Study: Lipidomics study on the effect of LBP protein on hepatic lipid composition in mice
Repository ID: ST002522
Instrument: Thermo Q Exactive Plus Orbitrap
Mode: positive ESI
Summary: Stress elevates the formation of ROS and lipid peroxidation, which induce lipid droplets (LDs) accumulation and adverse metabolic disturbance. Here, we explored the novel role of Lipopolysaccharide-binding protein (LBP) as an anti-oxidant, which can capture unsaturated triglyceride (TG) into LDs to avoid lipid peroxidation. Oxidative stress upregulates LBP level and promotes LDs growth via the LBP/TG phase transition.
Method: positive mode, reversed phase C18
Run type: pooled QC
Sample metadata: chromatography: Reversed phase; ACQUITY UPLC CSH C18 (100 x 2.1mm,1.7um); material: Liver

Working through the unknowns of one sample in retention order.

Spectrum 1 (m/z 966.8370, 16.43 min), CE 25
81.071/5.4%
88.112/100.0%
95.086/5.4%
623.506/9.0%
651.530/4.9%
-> Small ions: 95.086 C7H11+, 88.112 C5H14N+, 81.071 C6H9+.

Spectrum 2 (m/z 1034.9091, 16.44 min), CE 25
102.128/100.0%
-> Best ion formula, uncertain: C67H120NO6+. This scan alone may not settle the call.

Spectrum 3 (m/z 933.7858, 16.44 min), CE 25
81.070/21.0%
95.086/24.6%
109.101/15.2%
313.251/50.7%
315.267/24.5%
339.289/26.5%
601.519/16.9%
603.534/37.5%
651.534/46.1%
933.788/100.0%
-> Best ion formula, uncertain: C61H105O6+. Class: Glycerolipids.
Peak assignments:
81.070: C6H9+
95.086: C7H11+
109.101: C8H13+
315.267: C22H35O+
339.289: C21H39O3+
601.519: C39H69O4+
603.534: C39H71O4+
651.534: C43H71O4+
933.788: precursor

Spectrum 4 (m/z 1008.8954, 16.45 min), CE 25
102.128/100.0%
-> Best ion formula, uncertain: C65H118NO6+. Class: Glycerolipids. This scan alone may not settle the call.

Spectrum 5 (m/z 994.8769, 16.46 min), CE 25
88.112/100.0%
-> Best ion formula, uncertain: C64H116NO6+. Class: Glycerolipids.

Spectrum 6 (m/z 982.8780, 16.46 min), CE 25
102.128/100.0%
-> Best ion formula, uncertain: C63H116NO6+.

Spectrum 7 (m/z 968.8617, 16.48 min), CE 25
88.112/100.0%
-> Best ion formula, uncertain: C62H114NO6+. This scan alone may not settle the call.

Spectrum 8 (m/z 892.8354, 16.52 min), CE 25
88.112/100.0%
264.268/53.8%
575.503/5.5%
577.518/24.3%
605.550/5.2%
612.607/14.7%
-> Best ion formula, uncertain: C56H110NO6+. Class: Glycerolipids.
Peak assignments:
264.268: C18H34N+
577.518: C37H69O4+
605.550: C39H73O4+

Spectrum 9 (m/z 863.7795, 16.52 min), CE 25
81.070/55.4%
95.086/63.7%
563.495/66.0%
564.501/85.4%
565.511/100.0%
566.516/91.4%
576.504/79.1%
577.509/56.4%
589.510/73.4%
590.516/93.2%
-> Composition C53H103N2O6+; not identified further. This ion alone may not settle the call.
Peak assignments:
81.070: C6H9+
95.086: C7H11+
564.501: C35H66NO4+
566.516: C35H68NO4+
577.509: C36H67NO4+•
589.510: C37H67NO4+•
590.516: C37H68NO4+

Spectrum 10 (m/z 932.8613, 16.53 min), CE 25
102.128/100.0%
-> Best ion formula, uncertain: C59H114NO6+. This scan alone may not settle the call.

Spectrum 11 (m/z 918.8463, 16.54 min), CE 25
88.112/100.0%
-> Best ion formula, uncertain: C58H112NO6+.

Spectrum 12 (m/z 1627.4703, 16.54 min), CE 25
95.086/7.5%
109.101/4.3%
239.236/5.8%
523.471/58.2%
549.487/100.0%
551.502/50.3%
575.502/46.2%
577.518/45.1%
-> Best ion formula, uncertain: C102H196NO12+. This ion alone may not settle the call. Some main peaks are unassigned, so the spectrum may be mixed.

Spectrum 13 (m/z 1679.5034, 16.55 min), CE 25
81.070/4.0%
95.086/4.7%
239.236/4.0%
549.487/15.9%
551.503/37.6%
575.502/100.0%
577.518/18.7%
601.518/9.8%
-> Composition C106H200NO12+; not identified further. This ion alone may not settle the call. Some main peaks are unassigned, so the spectrum may be mixed.

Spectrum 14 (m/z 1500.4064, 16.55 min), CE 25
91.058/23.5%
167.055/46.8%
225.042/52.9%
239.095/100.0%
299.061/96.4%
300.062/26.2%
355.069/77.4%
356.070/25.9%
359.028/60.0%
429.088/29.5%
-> Likely siloxane background ion.

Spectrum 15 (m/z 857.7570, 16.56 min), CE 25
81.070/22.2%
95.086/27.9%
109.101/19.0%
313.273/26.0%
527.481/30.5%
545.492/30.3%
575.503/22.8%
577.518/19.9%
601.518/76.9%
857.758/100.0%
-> C55H101O6+; most likely C55H100O6 as [M+H]+. No structure assigned.
Peak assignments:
81.070: C6H9+
95.086: C7H11+
109.101: C8H13+
313.273: C19H37O3+
527.481: C36H63O2+
545.492: C36H65O3+
575.503: C37H67O4+
577.518: C37H69O4+
601.518: C39H69O4+
857.758: precursor
